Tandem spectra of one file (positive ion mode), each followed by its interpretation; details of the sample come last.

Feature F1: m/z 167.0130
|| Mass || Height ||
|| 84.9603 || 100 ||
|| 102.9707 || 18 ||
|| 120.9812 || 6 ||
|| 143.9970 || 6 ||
Reads as inorganic or metal-containing ion. (p = 0.80). tR 2.5 min.

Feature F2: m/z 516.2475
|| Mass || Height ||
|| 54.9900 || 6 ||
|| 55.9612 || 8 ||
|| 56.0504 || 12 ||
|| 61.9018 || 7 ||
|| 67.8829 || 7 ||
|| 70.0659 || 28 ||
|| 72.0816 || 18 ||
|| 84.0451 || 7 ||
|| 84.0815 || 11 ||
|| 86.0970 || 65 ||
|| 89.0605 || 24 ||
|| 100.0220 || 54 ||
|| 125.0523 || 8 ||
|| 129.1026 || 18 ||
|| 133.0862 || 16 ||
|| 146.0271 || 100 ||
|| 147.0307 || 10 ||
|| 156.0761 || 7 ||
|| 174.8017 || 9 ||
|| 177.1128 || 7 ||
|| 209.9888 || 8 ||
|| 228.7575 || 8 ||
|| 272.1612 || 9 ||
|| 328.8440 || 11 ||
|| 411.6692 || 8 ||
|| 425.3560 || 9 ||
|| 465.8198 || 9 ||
Small ions: 133.0862 C6H13O3+, 129.1026 C6H13N2O+, 86.0970 C5H12N+, 84.0815 C5H10N+, 84.0451 C4H6NO+. Possible markers: 133.0862 (polyethylene glycol unit), 86.0970 (leucine or isoleucine immonium). tR 2.5 min.

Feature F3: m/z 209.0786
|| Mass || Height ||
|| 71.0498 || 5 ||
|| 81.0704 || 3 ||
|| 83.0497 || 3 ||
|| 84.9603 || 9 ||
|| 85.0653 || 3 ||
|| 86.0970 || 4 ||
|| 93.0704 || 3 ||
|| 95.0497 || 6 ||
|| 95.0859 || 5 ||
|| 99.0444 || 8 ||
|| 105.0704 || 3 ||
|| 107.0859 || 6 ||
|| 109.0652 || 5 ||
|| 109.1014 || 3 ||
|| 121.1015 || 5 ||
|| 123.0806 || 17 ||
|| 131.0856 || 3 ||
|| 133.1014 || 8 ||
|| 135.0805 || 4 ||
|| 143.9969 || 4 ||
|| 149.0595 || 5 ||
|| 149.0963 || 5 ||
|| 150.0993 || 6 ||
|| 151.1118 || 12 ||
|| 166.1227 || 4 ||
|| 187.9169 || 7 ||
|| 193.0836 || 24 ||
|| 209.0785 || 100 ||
Small ions: 123.0806 C8H11O+, 109.1014 C8H13+, 109.0652 C7H9O+, 107.0859 C8H11+, 99.0444 C5H7O2+, 95.0859 C7H11+, 95.0497 C6H7O+, 93.0704 C7H9+, 85.0653 C5H9O+, 83.0497 C5H7O+, 81.0704 C6H9+, 71.0498 C4H7O+. tR 2.4 min.

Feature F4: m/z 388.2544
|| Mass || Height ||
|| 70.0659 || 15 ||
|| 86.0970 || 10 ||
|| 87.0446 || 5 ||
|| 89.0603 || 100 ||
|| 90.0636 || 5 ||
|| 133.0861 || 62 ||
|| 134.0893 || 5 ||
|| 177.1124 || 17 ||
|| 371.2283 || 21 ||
Likely Octaethylene glycol, OCCOCCOCCOCCOCCOCCOCCOCCO (C16H34O9, [M+NH4]+). Likely class: Organooxygen compounds. (p = 0.89). tR 2.4 min.
Candidates for C16H34O9 [M+NH4]+, with the chance of each: Octaethylene glycol, OCCOCCOCCOCCOCCOCCOCCOCCO, p=89% | none of these, p=11%
Annotated peaks: 87.0446 C4H7O2+ | 89.0603 C4H9O2+ from *CCOCCO | 133.0861 C6H13O3+ from *CCOCCOCCO | 177.1124 C8H17O4+ from *CCOCCOCCOCCO | 371.2283 C16H35O9+ (NH3 lost)

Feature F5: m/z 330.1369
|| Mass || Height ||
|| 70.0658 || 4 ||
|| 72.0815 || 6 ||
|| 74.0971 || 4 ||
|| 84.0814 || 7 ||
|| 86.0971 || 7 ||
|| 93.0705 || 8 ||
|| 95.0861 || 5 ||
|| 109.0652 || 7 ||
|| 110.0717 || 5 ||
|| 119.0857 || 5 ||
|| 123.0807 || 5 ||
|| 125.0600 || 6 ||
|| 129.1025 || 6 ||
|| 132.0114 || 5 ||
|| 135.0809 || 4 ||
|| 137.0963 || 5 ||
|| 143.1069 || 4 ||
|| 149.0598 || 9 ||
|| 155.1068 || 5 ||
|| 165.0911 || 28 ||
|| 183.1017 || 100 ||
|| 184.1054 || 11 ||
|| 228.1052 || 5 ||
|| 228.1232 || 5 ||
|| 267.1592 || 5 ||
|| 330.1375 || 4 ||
Candidate ion formulas, none certain: C15H24NO5S+, score 0.31. Small ions: 155.1068 C9H15O2+, 129.1025 C6H13N2O+, 125.0600 C7H9O2+, 123.0807 C8H11O+, 110.0717 C5H8N3+, 109.0652 C7H9O+, 95.0861 C7H11+, 93.0705 C7H9+, 86.0971 C5H12N+, 84.0814 C5H10N+. tR 2.4 min.

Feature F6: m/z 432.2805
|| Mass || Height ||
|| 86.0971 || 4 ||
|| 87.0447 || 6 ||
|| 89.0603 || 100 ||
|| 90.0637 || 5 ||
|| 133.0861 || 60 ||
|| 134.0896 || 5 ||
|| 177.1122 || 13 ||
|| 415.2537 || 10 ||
Likely Nonaethylene glycol, OCCOCCOCCOCCOCCOCCOCCOCCOCCO (C18H38O10, [M+NH4]+). (p = 0.86). tR 2.5 min.
Candidates for C18H38O10 [M+NH4]+, with the chance of each: Nonaethylene glycol, OCCOCCOCCOCCOCCOCCOCCOCCOCCO, p=86% | none of these, p=14%
Annotated peaks: 87.0447 C4H7O2+ | 89.0603 C4H9O2+ from *CCOCCO | 133.0861 C6H13O3+ from *CCOCCOCCO | 177.1122 C8H17O4+ from *CCOCCOCCOCCO

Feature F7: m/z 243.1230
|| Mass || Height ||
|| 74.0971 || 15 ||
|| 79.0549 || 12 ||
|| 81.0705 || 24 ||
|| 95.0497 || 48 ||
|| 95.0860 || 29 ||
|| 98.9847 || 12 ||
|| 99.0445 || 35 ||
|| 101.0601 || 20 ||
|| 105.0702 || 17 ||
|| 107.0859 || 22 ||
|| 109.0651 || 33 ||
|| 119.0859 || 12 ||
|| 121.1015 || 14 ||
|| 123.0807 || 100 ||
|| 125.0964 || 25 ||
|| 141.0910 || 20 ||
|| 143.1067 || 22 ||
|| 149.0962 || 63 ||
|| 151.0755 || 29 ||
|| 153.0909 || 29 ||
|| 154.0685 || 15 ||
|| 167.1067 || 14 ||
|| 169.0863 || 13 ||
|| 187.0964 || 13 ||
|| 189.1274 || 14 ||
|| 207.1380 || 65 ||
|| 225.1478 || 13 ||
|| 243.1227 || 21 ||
Ion C12H19O5+, likely [M+H]+ of C12H18O5; structure open. (p = 0.86). tR 2.4 min.
Annotated peaks: 79.0549 C6H7+ | 81.0705 C6H9+ | 95.0497 C6H7O+ | 95.0860 C7H11+ | 99.0445 C5H7O2+ | 101.0601 C5H9O2+ | 105.0702 C8H9+ | 107.0859 C8H11+ | 109.0651 C7H9O+ | 119.0859 C9H11+ | 121.1015 C9H13+ | 123.0807 C8H11O+ | 125.0964 C8H13O+ | 141.0910 C8H13O2+ | 143.1067 C8H15O2+ | 149.0962 C10H13O+ (C2H6O4 lost) | 151.0755 C9H11O2+ (C3H8O3 lost) | 153.0909 C9H13O2+ (C3H6O3 lost) | 167.1067 C10H15O2+ (C2H4O3 lost) | 169.0863 C9H13O3+ (C3H6O2 lost) | 187.0964 C9H15O4+ (C3H4O lost) | 243.1227 C12H19O5+ precursor

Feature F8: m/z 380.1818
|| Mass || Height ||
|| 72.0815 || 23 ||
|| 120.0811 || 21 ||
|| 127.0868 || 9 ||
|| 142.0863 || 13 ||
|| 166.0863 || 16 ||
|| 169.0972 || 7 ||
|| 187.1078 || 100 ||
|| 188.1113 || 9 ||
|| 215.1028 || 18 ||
Tentatively Asp-Val-Phe, CC(C)C(NC(=O)C(N)CC(=O)O)C(=O)NC(Cc1ccccc1)C(=O)O or a related isomer (C18H25N3O6, [M+H]+). (p = 0.68). tR 2.5 min.
Candidates for C18H25N3O6 [M+H]+, with the chance of each: Asp-Val-Phe, CC(C)C(NC(=O)C(N)CC(=O)O)C(=O)NC(Cc1ccccc1)C(=O)O, p=68% | none of these, p=32%
Annotated peaks: 72.0815 C4H10N+ | 120.0811 C8H10N+ | 127.0868 C6H11N2O+ | 142.0863 C7H12NO2+ | 166.0863 C9H12NO2+ | 169.0972 C8H13N2O2+ | 187.1078 C8H15N2O3+ | 215.1028 C9H15N2O4+

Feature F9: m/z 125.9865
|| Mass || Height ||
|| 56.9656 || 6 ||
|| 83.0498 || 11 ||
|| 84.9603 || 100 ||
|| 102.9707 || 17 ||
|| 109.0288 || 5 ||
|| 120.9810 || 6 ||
Probably not a sample metabolite as such: calcium adduct ion, CaC3H4NO2+. (p = 0.65). tR 2.5 min.

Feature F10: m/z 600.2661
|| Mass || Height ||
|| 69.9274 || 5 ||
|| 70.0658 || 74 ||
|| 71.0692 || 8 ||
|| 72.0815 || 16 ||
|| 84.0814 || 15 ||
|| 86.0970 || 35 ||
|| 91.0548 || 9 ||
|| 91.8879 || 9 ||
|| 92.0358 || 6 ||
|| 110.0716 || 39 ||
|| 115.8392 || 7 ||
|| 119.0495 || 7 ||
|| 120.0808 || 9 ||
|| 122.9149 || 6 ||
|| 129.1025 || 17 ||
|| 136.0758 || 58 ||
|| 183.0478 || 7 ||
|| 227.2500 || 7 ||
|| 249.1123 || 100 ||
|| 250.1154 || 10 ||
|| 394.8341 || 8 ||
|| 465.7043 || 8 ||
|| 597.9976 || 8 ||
Ion formula C28H42NO13+; adduct and structure open. Likely class: Lignan glycosides. A better scan would help confirm this. (p = 0.97). tR 2.5 min.
Annotated peaks: 91.0548 C7H7+ | 119.0495 C8H7O+ | 249.1123 C14H17O4+

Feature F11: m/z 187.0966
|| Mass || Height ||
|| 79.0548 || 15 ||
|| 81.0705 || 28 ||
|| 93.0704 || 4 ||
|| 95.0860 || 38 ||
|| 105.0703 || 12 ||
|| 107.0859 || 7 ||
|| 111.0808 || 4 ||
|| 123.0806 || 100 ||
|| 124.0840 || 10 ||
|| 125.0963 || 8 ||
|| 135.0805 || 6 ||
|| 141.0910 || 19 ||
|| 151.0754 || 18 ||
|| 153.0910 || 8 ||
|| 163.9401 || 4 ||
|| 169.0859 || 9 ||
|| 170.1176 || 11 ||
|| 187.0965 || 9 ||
Ion C9H15O4+, likely [M+H]+ of C9H14O4; structure open. (p = 0.90). tR 2.4 min.
Annotated peaks: 79.0548 C6H7+ | 81.0705 C6H9+ | 93.0704 C7H9+ (C2H6O4 lost) | 95.0860 C7H11+ (C2H4O4 lost) | 105.0703 C8H9+ (CH6O4 lost) | 107.0859 C8H11+ (CH4O4 lost) | 111.0808 C7H11O+ (C2H4O3 lost) | 123.0806 C8H11O+ (CH2O2 + H2O lost) | 125.0963 C8H13O+ (CH2O3 lost) | 141.0910 C8H13O2+ (CH2O2 lost) | 151.0754 C9H11O2+ (2 H2O lost) | 169.0859 C9H13O3+ (H2O lost) | 187.0965 C9H15O4+ precursor

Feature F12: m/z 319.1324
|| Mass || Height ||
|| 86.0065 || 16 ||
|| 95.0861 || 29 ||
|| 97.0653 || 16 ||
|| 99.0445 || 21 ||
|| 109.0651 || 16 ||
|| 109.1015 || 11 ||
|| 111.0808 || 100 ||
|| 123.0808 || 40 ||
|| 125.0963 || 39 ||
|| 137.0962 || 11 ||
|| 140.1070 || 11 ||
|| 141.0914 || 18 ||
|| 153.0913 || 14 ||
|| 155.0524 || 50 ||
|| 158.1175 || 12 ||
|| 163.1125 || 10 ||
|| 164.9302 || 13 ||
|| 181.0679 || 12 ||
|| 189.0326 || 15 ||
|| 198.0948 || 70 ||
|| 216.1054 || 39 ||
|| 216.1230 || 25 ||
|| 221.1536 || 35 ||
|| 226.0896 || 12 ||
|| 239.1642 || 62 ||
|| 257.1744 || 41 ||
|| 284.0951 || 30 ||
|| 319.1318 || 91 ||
Tentative composition C13H23N2O5S+. (p = 0.61). tR 2.6 min.
Candidates for C13H22N2O5S [M+H]+, with the chance of each: O=C(O)CCCCCCC1NC(C(=O)NCC(=O)O)CS1 (in silico), p=12% | none of these, p=88%
Annotated peaks: 86.0065 C3H4NS+ | 95.0861 C7H11+ | 97.0653 C6H9O+ | 99.0445 C5H7O2+ | 109.0651 C7H9O+ | 109.1015 C8H13+ | 111.0808 C7H11O+ | 123.0808 C8H11O+ | 125.0963 C8H13O+ | 137.0962 C9H13O+ | 140.1070 C8H14NO+ | 141.0914 C8H13O2+ | 153.0913 C9H13O2+ | 155.0524 C8H11OS+ | 158.1175 C8H16NO2+ | 163.1125 C11H15O+ | 181.0679 C10H13OS+ | 189.0326 C6H9N2O3S+ | 198.0948 C10H16NOS+ | 216.1054 C10H18NO2S+ | 216.1230 C10H18NO4+ | 226.0896 C11H16NO2S+ (C2H7NO3 lost) | 284.0951 C13H18NO4S+ (H2O + NH3 lost) | 319.1318 C13H23N2O5S+ precursor

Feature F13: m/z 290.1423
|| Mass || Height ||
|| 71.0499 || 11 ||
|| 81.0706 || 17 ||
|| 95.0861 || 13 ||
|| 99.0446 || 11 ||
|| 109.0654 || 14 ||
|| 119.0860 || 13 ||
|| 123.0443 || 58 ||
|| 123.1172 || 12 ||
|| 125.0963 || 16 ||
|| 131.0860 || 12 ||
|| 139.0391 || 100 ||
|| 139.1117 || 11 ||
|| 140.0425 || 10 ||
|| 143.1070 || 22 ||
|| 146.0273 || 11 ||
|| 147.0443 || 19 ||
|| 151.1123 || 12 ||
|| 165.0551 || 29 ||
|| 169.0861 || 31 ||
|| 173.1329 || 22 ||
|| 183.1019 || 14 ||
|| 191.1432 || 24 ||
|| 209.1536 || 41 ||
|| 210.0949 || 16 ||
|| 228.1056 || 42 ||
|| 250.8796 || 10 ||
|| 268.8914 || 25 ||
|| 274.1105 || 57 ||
Tentative composition C13H24NO4S+. This spectrum alone may not be enough to confirm it. (p = 0.69). tR 2.4 min.
Annotated peaks: 71.0499 C4H7O+ | 81.0706 C6H9+ | 95.0861 C7H11+ | 99.0446 C5H7O2+ | 109.0654 C7H9O+ | 119.0860 C9H11+ | 123.0443 C7H7O2+ | 123.1172 C9H15+ | 125.0963 C8H13O+ | 131.0860 C10H11+ | 139.0391 C7H7O3+ | 139.1117 C9H15O+ | 143.1070 C8H15O2+ | 146.0273 C5H8NO2S+ | 147.0443 C9H7O2+ | 151.1123 C10H15O+ | 169.0861 C9H13O3+ | 183.1019 C10H15O3+ | 191.1432 C13H19O+ (H5NO3S lost) | 209.1536 C13H21O2+ (H3NO2S lost) | 210.0949 C11H16NOS+ (C2H8O3 lost) | 228.1056 C11H18NO2S+ (C2H6O2 lost)

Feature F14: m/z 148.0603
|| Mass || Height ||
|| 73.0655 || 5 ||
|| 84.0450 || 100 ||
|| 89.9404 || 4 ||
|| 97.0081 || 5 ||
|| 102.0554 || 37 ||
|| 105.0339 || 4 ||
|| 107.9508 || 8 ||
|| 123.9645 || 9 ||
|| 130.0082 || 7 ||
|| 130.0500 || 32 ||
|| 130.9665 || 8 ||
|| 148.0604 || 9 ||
Likely glutamic acid, NC(CCC(=O)O)C(=O)O (C5H9NO4, [M+H]+). A better scan would help confirm this. (p = 0.88). tR 2.4 min.
Candidates for C5H9NO4 [M+H]+, with the chance of each: glutamic acid, NC(CCC(=O)O)C(=O)O, p=88% | none of these, p=12%
Annotated peaks: 73.0655 C4H9O+ (CHNO3 lost) | 84.0450 C4H6NO+ (CH2O2 + H2O lost) | 102.0554 C4H8NO2+ (CH2O2 lost) | 130.0500 C5H8NO3+ (H2O lost) | 148.0604 C5H10NO4+ precursor

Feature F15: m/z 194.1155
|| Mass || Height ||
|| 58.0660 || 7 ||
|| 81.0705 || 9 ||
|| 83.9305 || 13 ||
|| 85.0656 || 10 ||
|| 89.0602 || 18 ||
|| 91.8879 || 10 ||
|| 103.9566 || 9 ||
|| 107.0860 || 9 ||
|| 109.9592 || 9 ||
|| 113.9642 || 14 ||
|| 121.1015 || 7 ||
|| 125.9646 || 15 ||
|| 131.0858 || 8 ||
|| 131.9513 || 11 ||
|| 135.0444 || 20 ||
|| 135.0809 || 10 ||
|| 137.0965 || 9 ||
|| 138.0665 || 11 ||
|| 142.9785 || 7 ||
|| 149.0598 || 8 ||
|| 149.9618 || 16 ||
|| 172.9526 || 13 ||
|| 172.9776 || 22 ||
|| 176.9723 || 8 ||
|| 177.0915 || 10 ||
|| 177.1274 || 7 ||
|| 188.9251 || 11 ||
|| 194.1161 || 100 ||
Reads as inorganic or metal-containing ion. A better scan would help confirm this. (p = 0.78). tR 2.5 min.

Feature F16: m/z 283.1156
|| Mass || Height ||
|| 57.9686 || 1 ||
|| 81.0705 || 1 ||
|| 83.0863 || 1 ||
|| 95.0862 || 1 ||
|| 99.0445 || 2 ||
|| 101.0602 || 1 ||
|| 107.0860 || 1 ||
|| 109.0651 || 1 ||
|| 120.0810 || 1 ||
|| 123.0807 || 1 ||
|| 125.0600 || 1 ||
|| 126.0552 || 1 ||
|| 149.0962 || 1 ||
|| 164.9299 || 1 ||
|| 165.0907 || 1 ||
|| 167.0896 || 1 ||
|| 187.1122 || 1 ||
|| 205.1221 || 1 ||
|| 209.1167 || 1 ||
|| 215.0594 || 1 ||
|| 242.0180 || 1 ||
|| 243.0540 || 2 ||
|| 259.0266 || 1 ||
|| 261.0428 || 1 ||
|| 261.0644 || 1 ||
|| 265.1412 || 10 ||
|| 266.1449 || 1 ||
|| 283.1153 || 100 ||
Tentative composition C12H20NaO6+. Another ion of the same compound would help confirm this. tR 2.4 min.

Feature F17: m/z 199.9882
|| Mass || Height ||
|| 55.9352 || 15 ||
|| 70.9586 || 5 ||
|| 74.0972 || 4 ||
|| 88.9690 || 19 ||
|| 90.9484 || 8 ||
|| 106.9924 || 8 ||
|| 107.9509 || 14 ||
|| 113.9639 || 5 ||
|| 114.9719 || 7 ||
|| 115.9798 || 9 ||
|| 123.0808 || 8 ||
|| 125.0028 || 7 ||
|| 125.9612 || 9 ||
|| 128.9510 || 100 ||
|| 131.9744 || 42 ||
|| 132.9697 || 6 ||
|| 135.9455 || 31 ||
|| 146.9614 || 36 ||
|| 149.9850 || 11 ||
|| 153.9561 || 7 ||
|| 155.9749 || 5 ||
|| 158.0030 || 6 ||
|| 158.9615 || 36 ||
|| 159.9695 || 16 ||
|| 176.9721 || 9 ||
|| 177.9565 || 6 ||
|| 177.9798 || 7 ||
Reads as inorganic or metal-containing ion. (p = 0.80). tR 2.5 min.

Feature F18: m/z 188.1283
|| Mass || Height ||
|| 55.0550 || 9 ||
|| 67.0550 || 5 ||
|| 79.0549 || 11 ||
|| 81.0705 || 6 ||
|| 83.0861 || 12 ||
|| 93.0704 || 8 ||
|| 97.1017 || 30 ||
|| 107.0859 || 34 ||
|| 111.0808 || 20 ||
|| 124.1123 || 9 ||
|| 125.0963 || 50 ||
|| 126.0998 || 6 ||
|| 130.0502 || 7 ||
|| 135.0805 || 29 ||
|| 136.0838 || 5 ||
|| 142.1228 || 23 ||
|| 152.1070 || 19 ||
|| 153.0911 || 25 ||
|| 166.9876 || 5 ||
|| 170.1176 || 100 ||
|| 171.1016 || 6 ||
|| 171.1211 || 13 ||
[M+H]+ of C9H17NO3; best candidate, uncertain: 9-amino-9-oxononanoic acid, NC(=O)CCCCCCCC(=O)O. (p = 0.51). tR 2.6 min.
Candidates for C9H17NO3 [M+H]+, with the chance of each: 9-amino-9-oxononanoic acid, NC(=O)CCCCCCCC(=O)O, p=51% | 8-amino-7-oxononanoic acid, CC(N)C(=O)CCCCCC(=O)O, p=7% | 8-amino-2-methyl-8-oxooctanoic acid, CC(CCCCCC(N)=O)C(=O)O, p=5% | none of these, p=37%
Annotated peaks: 55.0550 C4H7+ | 67.0550 C5H7+ | 79.0549 C6H7+ | 81.0705 C6H9+ | 83.0861 C6H11+ | 93.0704 C7H9+ (C2H9NO3 lost) | 97.1017 C7H13+ (C2H5NO3 lost) | 107.0859 C8H11+ (CH7NO3 lost) | 111.0808 C7H11O+ (C2H7NO2 lost) | 124.1123 C8H14N+ (CH2O2 + H2O lost) | 125.0963 C8H13O+ (CH5NO2 lost) | 130.0502 C5H8NO3+ (C4H10 lost) | 135.0805 C9H11O+ (2 H2O + NH3 lost) | 142.1228 C8H16NO+ (CH2O2 lost) | 152.1070 C9H14NO+ (2 H2O lost) | 153.0911 C9H13O2+ (H2O + NH3 lost) | 170.1176 C9H16NO2+ (H2O lost) | 171.1016 C9H15O3+ (NH3 lost)

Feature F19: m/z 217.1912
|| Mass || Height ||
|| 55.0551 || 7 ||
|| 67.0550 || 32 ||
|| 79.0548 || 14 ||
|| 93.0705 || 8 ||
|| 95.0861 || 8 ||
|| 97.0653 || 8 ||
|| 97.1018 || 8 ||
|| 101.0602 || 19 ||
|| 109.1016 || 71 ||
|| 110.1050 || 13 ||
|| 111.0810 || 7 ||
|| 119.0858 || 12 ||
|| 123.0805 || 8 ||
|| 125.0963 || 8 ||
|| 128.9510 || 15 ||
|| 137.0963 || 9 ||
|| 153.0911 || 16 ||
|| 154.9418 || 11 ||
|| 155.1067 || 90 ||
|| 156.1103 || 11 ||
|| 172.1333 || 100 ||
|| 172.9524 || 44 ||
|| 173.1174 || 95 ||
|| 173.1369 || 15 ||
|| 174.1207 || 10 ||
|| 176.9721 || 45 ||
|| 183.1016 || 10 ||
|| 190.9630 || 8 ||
Tentative composition C11H25N2O2+. Another ion of the same compound would help confirm this. Much of the strong signal is not assigned to this ion. tR 2.5 min.

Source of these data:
Organism or sample type: Homo sapiens
Instrument: Q Exactive
Study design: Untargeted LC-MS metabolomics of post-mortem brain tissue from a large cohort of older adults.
Run details: material: brain tissue
Study: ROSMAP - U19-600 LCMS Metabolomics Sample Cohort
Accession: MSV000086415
